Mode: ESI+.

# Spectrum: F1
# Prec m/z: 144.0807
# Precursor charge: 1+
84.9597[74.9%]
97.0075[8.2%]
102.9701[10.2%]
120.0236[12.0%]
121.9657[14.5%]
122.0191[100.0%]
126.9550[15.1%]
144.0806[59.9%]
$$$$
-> Likely inorganic or metal-containing ion. A better scan would help confirm this. Confidence 0.78. Observed at 0.8 min.

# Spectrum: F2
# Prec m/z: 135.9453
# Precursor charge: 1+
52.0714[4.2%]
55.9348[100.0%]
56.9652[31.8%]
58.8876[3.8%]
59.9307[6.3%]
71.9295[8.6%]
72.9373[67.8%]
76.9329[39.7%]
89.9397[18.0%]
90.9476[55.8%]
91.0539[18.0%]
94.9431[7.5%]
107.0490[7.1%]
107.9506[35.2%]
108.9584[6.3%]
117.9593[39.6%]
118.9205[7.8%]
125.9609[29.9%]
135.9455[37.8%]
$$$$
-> Likely inorganic or metal-containing ion. Confidence 0.80. Observed at 0.9 min.

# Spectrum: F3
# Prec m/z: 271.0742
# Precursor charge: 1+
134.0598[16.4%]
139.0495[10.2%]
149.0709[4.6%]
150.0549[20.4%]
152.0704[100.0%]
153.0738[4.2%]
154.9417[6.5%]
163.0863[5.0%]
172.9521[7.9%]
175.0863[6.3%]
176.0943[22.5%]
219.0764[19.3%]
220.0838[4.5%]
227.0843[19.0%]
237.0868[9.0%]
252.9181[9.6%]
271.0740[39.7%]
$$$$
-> Mass differences fit CO2 to 227.0843. [M+H]+ of C11H14N2O4S; best candidate, uncertain: Cc1ncc(CO)c(C2NC(C(=O)O)CS2)c1O. Confidence 0.54. Observed at 0.4 min.
Ranked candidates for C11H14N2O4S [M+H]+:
Cc1ncc(CO)c(C2NC(C(=O)O)CS2)c1O, p=54%
Cc1ncc(CO)c(C=NC(CS)C(=O)O)c1O (in silico), p=7%
not listed, p=39%

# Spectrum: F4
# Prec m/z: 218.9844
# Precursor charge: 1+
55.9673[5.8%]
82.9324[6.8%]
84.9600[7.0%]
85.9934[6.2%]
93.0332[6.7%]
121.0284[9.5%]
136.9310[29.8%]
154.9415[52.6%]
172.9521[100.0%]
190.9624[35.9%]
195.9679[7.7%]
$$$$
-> Likely inorganic or metal-containing ion. Confidence 0.80. Observed at 0.7 min.

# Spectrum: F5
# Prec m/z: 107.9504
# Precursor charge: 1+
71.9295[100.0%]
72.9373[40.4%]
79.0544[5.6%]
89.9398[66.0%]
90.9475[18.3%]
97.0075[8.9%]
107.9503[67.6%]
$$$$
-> Likely inorganic or metal-containing ion. Confidence 0.80. Observed at 0.7 min.

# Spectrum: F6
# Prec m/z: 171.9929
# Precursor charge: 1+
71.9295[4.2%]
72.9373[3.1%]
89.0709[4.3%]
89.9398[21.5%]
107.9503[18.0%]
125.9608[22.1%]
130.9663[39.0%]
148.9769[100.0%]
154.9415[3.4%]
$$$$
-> Likely inorganic or metal-containing ion. Confidence 0.80. Observed at 0.7 min.

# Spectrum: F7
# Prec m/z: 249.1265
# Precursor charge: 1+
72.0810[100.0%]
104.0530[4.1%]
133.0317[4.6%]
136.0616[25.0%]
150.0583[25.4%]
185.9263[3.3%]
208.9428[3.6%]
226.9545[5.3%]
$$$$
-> [M+H]+ of C10H20N2O3S; a weak lead is CSCCC(NC(=O)C(N)C(C)C)C(=O)O or something close to it. Likely class: Carboxylic acids and derivatives. Confidence 0.52. Observed at 0.5 min.
Ranked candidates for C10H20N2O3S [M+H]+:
CSCCC(NC(=O)C(N)C(C)C)C(=O)O, p=52%
not listed, p=48%

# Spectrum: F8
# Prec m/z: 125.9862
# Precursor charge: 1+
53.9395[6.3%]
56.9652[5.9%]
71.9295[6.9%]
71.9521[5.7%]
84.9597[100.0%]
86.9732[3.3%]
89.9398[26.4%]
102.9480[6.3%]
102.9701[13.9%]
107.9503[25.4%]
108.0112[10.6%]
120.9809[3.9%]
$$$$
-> Likely inorganic or metal-containing ion. Confidence 0.80. Observed at 0.6 min.

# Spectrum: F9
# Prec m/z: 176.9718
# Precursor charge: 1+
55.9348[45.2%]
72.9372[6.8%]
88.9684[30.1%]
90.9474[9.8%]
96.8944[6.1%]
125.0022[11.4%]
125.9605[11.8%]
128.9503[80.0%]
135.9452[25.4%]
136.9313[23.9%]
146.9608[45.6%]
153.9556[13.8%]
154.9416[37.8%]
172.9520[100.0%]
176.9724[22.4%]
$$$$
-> Reads as iron adduct ion (FeC3H7NO4+). Confidence 0.94. Observed at 0.7 min.

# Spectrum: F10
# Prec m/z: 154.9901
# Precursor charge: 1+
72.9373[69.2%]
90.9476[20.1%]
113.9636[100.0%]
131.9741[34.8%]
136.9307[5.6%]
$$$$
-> Likely inorganic or metal-containing ion. Confidence 0.80. Observed at 0.7 min.

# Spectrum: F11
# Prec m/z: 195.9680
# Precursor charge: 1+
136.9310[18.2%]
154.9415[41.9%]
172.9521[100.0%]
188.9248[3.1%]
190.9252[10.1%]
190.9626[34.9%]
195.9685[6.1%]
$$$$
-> Likely inorganic or metal-containing ion. Confidence 0.80. Observed at 0.4 min.

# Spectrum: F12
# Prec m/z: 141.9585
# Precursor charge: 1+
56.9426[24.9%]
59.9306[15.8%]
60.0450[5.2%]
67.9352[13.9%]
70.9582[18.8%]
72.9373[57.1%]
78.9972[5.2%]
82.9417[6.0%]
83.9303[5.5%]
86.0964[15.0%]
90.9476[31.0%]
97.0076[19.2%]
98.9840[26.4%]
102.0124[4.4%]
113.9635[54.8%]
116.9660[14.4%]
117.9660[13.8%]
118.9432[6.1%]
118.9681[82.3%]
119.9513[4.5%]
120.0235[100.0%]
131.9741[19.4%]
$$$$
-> Likely inorganic or metal-containing ion. Confidence 0.80. Observed at 0.6 min.

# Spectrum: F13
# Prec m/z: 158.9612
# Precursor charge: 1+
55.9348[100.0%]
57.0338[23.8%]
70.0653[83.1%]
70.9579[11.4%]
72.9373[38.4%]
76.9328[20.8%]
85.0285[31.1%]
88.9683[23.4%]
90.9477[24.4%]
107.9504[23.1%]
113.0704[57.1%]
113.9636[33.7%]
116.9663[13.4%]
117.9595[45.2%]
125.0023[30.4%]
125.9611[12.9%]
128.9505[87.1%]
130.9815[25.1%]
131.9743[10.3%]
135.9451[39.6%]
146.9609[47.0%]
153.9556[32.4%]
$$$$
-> Reads as iron adduct ion (FeC3H5NO3+). A better scan would help confirm this. Confidence 0.95. Observed at 0.4 min.

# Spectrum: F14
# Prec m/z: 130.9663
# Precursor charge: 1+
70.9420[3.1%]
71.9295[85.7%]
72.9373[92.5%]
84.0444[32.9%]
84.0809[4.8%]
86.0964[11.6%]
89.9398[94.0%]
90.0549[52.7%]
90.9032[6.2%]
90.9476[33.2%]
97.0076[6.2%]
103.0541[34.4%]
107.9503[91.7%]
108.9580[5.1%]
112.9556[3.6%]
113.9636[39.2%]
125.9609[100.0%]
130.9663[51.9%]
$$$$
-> Likely inorganic or metal-containing ion. Confidence 0.80. Observed at 0.5 min.

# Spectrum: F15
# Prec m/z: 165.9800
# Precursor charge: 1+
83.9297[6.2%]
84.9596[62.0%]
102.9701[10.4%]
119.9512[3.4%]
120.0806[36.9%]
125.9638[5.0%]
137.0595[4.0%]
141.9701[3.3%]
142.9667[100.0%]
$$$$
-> Likely inorganic or metal-containing ion. Confidence 0.80. Observed at 0.9 min.

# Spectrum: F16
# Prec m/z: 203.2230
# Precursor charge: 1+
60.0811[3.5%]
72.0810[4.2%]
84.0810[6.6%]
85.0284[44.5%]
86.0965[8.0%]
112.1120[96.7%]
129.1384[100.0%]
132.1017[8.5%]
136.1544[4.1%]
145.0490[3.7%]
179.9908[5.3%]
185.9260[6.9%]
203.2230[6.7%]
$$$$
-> Best structure, with high confidence: Spermine, NCCCNCCCCNCCCN (C10H26N4, [M+H]+). Much of the strong signal is not assigned to this ion. Observed at 0.7 min.

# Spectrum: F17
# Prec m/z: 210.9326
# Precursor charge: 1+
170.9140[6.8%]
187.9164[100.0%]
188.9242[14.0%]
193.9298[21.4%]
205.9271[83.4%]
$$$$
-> Likely inorganic or metal-containing ion. Confidence 0.80. Observed at 0.6 min.

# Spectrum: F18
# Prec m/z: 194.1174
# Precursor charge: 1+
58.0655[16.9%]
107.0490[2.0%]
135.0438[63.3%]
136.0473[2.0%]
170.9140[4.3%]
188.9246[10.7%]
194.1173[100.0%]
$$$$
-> Mass differences fit C3H9N to 135.0438. Likely formula C11H16NO2 ([M]+, ion C11H16NO2+). Likely class: Benzene and substituted derivatives. Confidence 0.84. Observed at 0.8 min.
Ranked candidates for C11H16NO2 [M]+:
(4-carboxyphenyl)methyl-trimethylazanium, C[N+](C)(C)Cc1ccc(C(=O)O)cc1, p=51%
(3-carboxyphenyl)methyl-trimethylazanium, C[N+](C)(C)Cc1cccc(C(=O)O)c1, p=3%
not listed, p=46%

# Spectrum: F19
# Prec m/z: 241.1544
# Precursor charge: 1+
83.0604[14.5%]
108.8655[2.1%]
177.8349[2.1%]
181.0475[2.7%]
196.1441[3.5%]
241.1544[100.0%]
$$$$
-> Likely formula C12H20N2O3 ([M+H]+, ion C12H21N2O3+). Confidence 0.90. Observed at 0.5 min.

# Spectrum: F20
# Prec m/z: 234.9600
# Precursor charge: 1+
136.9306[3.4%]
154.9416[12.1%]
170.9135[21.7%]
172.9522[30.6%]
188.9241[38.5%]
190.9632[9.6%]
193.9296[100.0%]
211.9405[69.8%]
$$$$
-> Likely inorganic or metal-containing ion. Confidence 0.80. Observed at 0.4 min.

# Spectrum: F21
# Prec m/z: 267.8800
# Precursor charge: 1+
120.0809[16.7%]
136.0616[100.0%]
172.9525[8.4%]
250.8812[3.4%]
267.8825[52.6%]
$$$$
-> No confident formula. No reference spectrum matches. Observed at 0.4 min.

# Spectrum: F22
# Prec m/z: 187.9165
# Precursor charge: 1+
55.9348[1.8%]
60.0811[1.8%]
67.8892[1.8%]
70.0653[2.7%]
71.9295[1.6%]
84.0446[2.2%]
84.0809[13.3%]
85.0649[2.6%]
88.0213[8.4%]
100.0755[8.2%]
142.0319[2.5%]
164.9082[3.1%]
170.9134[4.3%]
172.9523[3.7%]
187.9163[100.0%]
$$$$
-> No confident formula. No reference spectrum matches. Observed at 0.4 min.

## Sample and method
Organism or sample type: Mus musculus
Acquired on: Q Exactive
Sample metadata: sex: female; extract: methanol-water (1:1); method: C18 reverse phase, positive ESI, Q Exactive; material: bladder
Title: ABX 3D Mouse Plates 17-21
Repository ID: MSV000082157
